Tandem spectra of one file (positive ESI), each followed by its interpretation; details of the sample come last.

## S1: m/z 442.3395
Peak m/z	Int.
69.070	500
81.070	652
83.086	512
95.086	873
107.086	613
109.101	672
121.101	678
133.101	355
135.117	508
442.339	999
The ion is C29H45O3+. Class: Steroids and steroid derivatives. The selected precursor is its M+1 isotope peak. Confidence 0.94. RT 7.7 min.

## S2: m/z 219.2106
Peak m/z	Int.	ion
81.070	787	C6H9+ (loss of C10H18)
93.070	700	C7H9+ (loss of C9H18)
95.086	452	C7H11+ (loss of C9H16)
107.086	472	C8H11+ (loss of C8H16)
109.065	555
121.065	999
121.101	554
135.080	781
135.117	706
219.210	635	C16H27+ (precursor)
The ion is C16H27+. A better scan would help confirm this. Confidence 0.98. RT 6.1 min.

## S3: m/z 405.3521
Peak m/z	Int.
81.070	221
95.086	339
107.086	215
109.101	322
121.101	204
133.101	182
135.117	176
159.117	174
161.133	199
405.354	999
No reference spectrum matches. Ranked ion formulas (unconfirmed): C30H45+, score 0.88. If C30H45+: main product ions: 109.101 C8H13+, 107.086 C8H11+, 95.086 C7H11+, 81.070 C6H9+. RT 7.4 min.

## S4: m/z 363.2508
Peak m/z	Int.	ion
69.070	23	C5H9+
81.070	29	C6H9+
93.070	27	C7H9+
95.086	29	C7H11+
119.086	19	C9H11+
121.101	24
123.080	45	C8H11O+
179.143	112	C12H19O+ (loss of C8H17NaO3)
209.115	108	C10H18NaO3+ (loss of C10H18O)
363.251	999	C20H36NaO4+ (precursor)
Tentative composition C20H36NaO4+. Confidence 0.70. RT 7.6 min.

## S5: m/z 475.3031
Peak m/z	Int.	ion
69.070	18	C5H9+
81.070	20	C6H9+
95.086	21	C7H11+
163.037	24	C7H8NaO3+
177.091	52	C11H13O2+
189.052	327	C9H10NaO3+
249.073	271	C11H14NaO5+
397.271	78	C24H38NaO3+ (loss of C2H6O3)
415.281	198	C24H40NaO4+ (loss of C2H4O2)
475.303	999	C26H44NaO6+ (precursor)
Tentative composition C26H44NaO6+. Another ion of the same compound would help confirm this. Confidence 0.62. RT 7.7 min.

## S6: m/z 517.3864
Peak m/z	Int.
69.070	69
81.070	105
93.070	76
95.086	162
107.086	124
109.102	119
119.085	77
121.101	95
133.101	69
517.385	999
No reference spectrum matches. Ranked ion formulas (unconfirmed): C30H54NaO5+, score 0.15. Low-mass fragments fit 119.085 C9H11+, 109.102 C8H13+, 107.086 C8H11+, 95.086 C7H11+, 93.070 C7H9+, 81.070 C6H9+, 69.070 C5H9+. RT 6.8 min.

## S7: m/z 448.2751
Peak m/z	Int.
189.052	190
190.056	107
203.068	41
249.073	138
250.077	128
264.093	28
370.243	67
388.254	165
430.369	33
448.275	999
Tentative composition C24H40NaO6+. The selected precursor is its M+1 isotope peak. RT 7.0 min.

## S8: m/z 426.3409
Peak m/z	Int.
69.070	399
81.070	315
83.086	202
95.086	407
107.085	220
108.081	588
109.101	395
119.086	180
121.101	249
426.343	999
Tentative composition C24H45N2O4+. The selected precursor is its M+1 isotope peak. Confidence 0.72. RT 7.1 min.

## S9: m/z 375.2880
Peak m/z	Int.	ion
57.070	993	C4H9+
71.086	814	C5H11+
81.070	670	C6H9+
93.070	557	C7H9+
95.086	919	C7H11+
119.086	883	C9H11+
121.101	529
147.080	999	C10H11O+
165.091	645	C10H13O2+
263.237	625	C18H31O+ (loss of C6H8O2)
Tentative composition C24H39O3+. Confidence 0.70. RT 7.2 min.

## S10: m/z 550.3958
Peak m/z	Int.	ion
70.065	260	C4H8N+
100.112	999	C6H14N+
128.107	504	C7H14NO+
156.102	577	C8H14NO2+
199.180	201	C11H23N2O+
211.145	175	C11H19N2O2+
225.160	126	C12H21N2O2+
227.175	408	C12H23N2O2+
324.229	214	C17H30N3O3+
550.397	241	C29H52N5O5+ (precursor)
Tentatively CCC(C)C1NC(=O)C(C(C)C)NC(=O)C(CC(C)C)N(C)C(=O)C2CCCN2C(=O)C(CC(C)C)NC1=O or a related isomer (C29H51N5O5, [M+H]+). Class: Carboxylic acids and derivatives. Confidence 0.50. RT 6.0 min.

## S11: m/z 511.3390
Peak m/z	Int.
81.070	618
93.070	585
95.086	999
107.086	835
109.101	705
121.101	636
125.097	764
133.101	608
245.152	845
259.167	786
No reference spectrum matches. Ranked ion formulas (unconfirmed): C30H48NaO5+, score 0.31. Low-mass fragments fit 125.097 C8H13O+, 109.101 C8H13+, 107.086 C8H11+, 95.086 C7H11+, 93.070 C7H9+, 81.070 C6H9+. RT 7.3 min.

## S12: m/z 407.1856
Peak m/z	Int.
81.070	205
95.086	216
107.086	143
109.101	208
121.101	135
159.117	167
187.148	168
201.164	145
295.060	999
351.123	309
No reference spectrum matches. Ranked ion formulas (unconfirmed): C25H27O5+, score 0.89. The first would be C25H26O5 as [M+H]+. If C25H27O5+: fragments: 351.123 C21H19O5+, 295.060 C17H11O5+, 201.164 C15H21+, 187.148 C14H19+, 109.101 C8H13+, 107.086 C8H11+, 95.086 C7H11+, 81.070 C6H9+. Neutral losses: C4H8 to 351.123. RT 7.0 min.

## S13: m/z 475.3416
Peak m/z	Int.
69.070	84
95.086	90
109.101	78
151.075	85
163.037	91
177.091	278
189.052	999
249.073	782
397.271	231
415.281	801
Tentative composition C29H47O5+. RT 7.7 min.

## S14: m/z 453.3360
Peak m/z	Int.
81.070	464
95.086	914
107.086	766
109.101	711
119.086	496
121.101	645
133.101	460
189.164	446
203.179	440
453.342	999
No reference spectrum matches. Formula: undetermined. Low-mass fragments fit 119.086 C9H11+, 109.101 C8H13+, 107.086 C8H11+, 95.086 C7H11+, 81.070 C6H9+. RT 6.4 min.

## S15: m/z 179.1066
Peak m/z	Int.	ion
67.055	69	C5H7+ (loss of C6H8O2)
81.070	189	C6H9+ (loss of C5H6O2)
95.086	125	C7H11+ (loss of C4H4O2)
105.070	86	C8H9+ (loss of C3H6O2)
119.086	106	C9H11+ (loss of C2H4O2)
121.101	74
123.044	143	C7H7O2+ (loss of C4H8)
133.101	108
161.132	198
179.107	999	C11H15O2+ (precursor)
The ion is C11H15O2+. Confidence 1.00. RT 6.3 min.

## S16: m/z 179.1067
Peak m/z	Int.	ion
81.070	113	C6H9+ (loss of C5H6O2)
95.086	94	C7H11+ (loss of C4H4O2)
105.070	84	C8H9+ (loss of C3H6O2)
107.086	80	C8H11+ (loss of C3H4O2)
119.086	116	C9H11+ (loss of C2H4O2)
121.101	102
123.044	146	C7H7O2+ (loss of C4H8)
133.101	119
161.133	164
179.107	999	C11H15O2+ (precursor)
The ion is C11H15O2+. Confidence 1.00. RT 7.2 min.

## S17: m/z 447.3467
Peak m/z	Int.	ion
55.055	285	C4H7+
57.034	291	C3H5O+
69.070	483	C5H9+
81.070	345	C6H9+
83.086	528	C6H11+
97.101	368	C7H13+
98.984	479
137.000	999
155.010	875
311.258	559	C19H35O3+ (loss of C9H12O)
Tentative composition C28H47O4+. Confidence 0.69. RT 5.9 min.

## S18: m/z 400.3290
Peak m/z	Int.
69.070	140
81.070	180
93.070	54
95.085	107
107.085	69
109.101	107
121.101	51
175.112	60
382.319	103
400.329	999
The ion is C27H43O2+. The selected precursor is its M+1 isotope peak. Confidence 0.97. RT 5.9 min.

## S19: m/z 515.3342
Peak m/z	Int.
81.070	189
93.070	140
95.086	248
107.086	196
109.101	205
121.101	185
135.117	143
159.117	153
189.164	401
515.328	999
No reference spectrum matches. Ranked ion formulas (unconfirmed): C29H48NaO6+, score 0.22; C24H52O9P+, score 0.21. Low-mass fragments fit 109.101 C8H13+, 107.086 C8H11+, 95.086 C7H11+, 93.070 C7H9+, 81.070 C6H9+. RT 7.8 min.

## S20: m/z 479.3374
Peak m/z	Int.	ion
57.070	231	C4H9+
69.070	405	C5H9+
81.070	263	C6H9+
83.086	324	C6H11+
95.086	417	C7H11+
99.044	236	C5H7O2+
109.101	299	C8H13+
127.039	782	C6H7O3+
169.050	999	C8H9O4+
215.055	289	C9H11O6+
Tentative composition C28H47O6+. Confidence 0.53. RT 6.8 min.

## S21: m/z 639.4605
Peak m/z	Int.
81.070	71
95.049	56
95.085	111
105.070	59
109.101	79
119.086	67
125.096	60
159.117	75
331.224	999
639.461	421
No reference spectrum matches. Formula: undetermined. Low-mass fragments fit 125.096 C8H13O+, 119.086 C9H11+, 109.101 C8H13+, 105.070 C8H9+, 95.085 C7H11+, 95.049 C6H7O+, 81.070 C6H9+. RT 7.5 min.

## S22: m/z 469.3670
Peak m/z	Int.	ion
69.070	456	C5H9+
95.086	842	C7H11+
107.085	650	C8H11+
109.101	671	C8H13+
119.086	999	C9H11+
121.101	587
135.117	457
145.101	771
433.349	797
451.318	507
C31H49O3+; most likely C31H48O3 as [M+H]+. No structure assigned. Confidence 0.84. RT 7.3 min.

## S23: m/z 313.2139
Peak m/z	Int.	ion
57.034	316	C3H5O+
57.070	999	C4H9+
67.055	154	C5H7+
69.070	190	C5H9+
71.086	813	C5H11+
81.070	297	C6H9+
83.086	276	C6H11+
85.101	479	C6H13+
95.086	466	C7H11+
109.101	252	C8H13+
Tentative composition C19H30NaO2+. Another ion of the same compound would help confirm this. Confidence 0.88. RT 6.1 min.

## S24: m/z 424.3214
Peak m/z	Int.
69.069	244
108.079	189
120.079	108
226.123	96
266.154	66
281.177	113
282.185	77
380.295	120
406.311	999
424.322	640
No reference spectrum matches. Ranked ion formulas (unconfirmed): C28H42NO2+, score 0.87. The first would be C28H41NO2 as [M+H]+. If C28H42NO2+: fragments: 406.311 C28H40NO+, 380.295 C26H38NO+, 282.185 C19H24NO+, 266.154 C18H20NO+, 226.123 C15H16NO+. Neutral losses: H2O to 406.311. RT 6.6 min.

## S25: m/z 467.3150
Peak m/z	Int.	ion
57.070	275	C4H9+
71.086	230	C5H11+
85.101	154	C6H13+
95.086	273	C7H11+
109.101	166	C8H13+
149.132	604
155.010	572
191.143	257	C13H19O+
313.274	999	C19H37O3+ (loss of C11H6O)
467.315	403	C30H43O4+ (precursor)
Tentative composition C30H43O4+. Confidence 0.55. RT 6.2 min.

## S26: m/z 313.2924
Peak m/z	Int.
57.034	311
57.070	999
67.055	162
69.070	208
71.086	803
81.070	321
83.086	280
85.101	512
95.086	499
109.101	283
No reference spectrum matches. Ranked ion formulas (unconfirmed): C20H41S+, score 0.09. Low-mass fragments fit 109.101 C8H13+, 95.086 C7H11+, 85.101 C6H13+, 83.086 C6H11+, 81.070 C6H9+, 71.086 C5H11+, 69.070 C5H9+, 67.055 C5H7+, 57.070 C4H9+, 57.034 C3H5O+. RT 6.0 min.

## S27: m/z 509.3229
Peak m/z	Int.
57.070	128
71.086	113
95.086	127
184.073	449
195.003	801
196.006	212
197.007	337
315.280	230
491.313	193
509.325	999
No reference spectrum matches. Formula: undetermined. Neutral losses: H2O to 491.313. Low-mass fragments fit 95.086 C7H11+, 71.086 C5H11+, 57.070 C4H9+. RT 6.1 min.

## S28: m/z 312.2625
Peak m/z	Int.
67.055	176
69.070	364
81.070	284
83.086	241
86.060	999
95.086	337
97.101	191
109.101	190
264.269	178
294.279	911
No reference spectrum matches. Formula: undetermined. Low-mass fragments fit 109.101 C8H13+, 97.101 C7H13+, 95.086 C7H11+, 86.060 C4H8NO+, 83.086 C6H11+, 81.070 C6H9+, 69.070 C5H9+, 67.055 C5H7+. RT 6.0 min.

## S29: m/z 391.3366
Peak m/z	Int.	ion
69.070	292	C5H9+
81.070	384	C6H9+
95.086	240	C7H11+
97.101	185	C7H13+
107.086	200	C8H11+
109.101	201	C8H13+
145.101	182
157.101	353	C12H13+
185.132	174	C14H17+
391.337	999	C29H43+ (precursor)
Tentative composition C29H43+. Another ion of the same compound would help confirm this. Confidence 0.86. RT 6.8 min.

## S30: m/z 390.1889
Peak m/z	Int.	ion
81.070	83	C6H9+
95.085	113	C7H11+
173.094	146	C10H14NaO+
287.126	999	C15H20NaO4+ (loss of C4H9NO2)
287.160	103
301.141	99	C16H22NaO4+ (loss of C3H7NO2)
315.157	637	C17H24NaO4+ (loss of C2H5NO2)
316.202	104
344.196	280
390.191	206	C19H29NNaO6+ (precursor)
Tentative composition C19H29NNaO6+. Confidence 0.55. RT 7.1 min.

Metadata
Source given for the study: environmental samples
Instrument: Q Exactive
Sample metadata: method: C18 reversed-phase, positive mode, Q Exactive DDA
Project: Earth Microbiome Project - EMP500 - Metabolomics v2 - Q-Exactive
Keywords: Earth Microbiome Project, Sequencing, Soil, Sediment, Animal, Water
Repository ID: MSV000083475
